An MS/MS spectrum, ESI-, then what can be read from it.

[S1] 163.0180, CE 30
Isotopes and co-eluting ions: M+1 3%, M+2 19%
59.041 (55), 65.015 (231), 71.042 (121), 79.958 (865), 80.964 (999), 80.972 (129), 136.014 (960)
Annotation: Best ion formula, uncertain: C4H7N2O3S-. Estimated probability 0.51. tR 1.3 min.
Ranked candidates for C4H8N2O3S [M-H]-: 1,2,3,4-tetrahydropyrimidine-4-sulfonic acid, O=S(=O)(O)C1C=CNCN1, p=0.11 | none of these, p=0.89
Peak assignments: m/z 80.964 HO3S- (loss of C4H6N2) | m/z 65.015 C3HN2- (loss of CH6O3S)

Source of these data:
Study organism: Galaxea fascicularis, Clavularia inflata
Mass spectrometer: ABI Sciex 6600 TripleTOF
Study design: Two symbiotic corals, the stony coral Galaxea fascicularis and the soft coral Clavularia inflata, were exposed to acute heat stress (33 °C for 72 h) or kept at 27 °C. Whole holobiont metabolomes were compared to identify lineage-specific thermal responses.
Material: whole coral holobiont
Method: HILIC, negative mode
Treatment: control (27 °C)
Time: 72 h
Data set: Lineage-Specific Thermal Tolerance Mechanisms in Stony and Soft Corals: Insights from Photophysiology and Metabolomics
